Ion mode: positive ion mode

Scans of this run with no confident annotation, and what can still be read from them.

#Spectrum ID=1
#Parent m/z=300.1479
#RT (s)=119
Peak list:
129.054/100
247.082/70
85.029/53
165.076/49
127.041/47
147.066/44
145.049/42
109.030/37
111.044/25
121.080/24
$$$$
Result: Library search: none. Ranked ion formulas (unconfirmed): C14H22NO6+ (score 0.46, explains 73%). Small ions: 85.029 C4H5O2+.

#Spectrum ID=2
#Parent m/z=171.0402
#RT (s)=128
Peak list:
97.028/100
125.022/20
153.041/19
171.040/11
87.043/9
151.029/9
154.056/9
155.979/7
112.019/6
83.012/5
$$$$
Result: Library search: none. Ranked ion formulas (unconfirmed): C6H7N2O4+ (score 0.33, explains 53%). Small ions: 87.043 C4H7O2+.

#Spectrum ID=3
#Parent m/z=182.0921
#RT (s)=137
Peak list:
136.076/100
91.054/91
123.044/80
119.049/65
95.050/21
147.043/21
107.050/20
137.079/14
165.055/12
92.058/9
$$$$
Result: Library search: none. Ranked ion formulas (unconfirmed): C8H12N3O2+ (score 0.17, explains 87%).

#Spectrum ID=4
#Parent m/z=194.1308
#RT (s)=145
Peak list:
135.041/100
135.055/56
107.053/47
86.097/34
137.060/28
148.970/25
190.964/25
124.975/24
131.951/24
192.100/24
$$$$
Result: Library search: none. No formula scored well. Neutral losses: C3H9N to 135.055. Small ions: 86.097 C5H12N+. Often a marker: 86.097 (leucine or isoleucine immonium); isomers are possible.

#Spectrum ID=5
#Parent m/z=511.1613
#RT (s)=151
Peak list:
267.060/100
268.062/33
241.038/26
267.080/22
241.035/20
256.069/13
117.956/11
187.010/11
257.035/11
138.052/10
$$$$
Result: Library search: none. Ranked ion formulas (unconfirmed): C22H27N2O12+ (score 0.11, explains 80%).

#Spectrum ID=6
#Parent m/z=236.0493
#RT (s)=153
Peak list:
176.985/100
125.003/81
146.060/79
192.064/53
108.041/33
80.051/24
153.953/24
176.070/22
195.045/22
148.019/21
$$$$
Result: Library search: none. No formula scored well. Small ions: 80.051 C5H6N+.

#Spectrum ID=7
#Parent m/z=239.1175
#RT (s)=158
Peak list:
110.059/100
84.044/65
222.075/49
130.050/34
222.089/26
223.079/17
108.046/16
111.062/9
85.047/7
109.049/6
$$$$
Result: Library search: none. Ranked ion formulas (unconfirmed): C10H15N4O3+ (score 0.37, explains 75%). Neutral losses: NH3 to 222.089.

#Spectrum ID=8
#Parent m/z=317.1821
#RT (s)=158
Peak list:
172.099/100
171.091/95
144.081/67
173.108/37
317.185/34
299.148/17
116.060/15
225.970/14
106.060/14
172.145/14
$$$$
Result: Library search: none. No formula scored well.

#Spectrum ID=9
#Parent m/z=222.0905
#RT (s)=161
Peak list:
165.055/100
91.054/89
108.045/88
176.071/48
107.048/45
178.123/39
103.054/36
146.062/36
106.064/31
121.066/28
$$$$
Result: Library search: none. Ranked ion formulas (unconfirmed): C10H12N3O3+ (score 0.51, explains 58%). If right, neutral C10H11N3O3, [M+H]+. Under C10H12N3O3+: fragment formulas: 165.055 C9H9O3+, 121.066 C8H9O+, 108.045 C6H6NO+, 106.064 C7H8N+, 103.054 C8H7+, 91.054 C7H7+.

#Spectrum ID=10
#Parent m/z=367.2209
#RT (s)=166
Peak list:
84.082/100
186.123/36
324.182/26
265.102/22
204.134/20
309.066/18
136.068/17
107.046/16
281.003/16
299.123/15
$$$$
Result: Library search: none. No formula scored well. Small ions: 84.082 C5H10N+. Often a marker: 84.082 (lysine or pipecolate immonium); isomers are possible.

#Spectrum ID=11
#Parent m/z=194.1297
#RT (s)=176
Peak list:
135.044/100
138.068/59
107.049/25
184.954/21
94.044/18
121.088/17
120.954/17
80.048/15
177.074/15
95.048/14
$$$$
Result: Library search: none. Ranked ion formulas (unconfirmed): C10H16N3O+ (score 0.11, explains 46%).

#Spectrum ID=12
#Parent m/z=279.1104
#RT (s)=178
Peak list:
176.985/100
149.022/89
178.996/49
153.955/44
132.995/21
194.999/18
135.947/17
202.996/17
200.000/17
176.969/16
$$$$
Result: Reads as metal adduct ion.

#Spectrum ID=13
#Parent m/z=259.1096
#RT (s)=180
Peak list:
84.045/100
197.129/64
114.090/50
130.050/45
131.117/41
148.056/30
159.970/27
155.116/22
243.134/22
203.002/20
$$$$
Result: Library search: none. No formula scored well.

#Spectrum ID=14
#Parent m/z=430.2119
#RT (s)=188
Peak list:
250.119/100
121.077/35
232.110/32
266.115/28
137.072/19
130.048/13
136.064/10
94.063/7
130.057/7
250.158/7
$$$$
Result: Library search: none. No formula scored well.

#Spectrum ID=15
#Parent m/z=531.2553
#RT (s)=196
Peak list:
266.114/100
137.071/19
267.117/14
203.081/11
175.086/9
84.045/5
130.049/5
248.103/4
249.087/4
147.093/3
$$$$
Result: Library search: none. Ranked ion formulas (unconfirmed): C19H39N4O13+ (score 0.10, explains 100%). Small ions: 84.045 C4H6NO+.
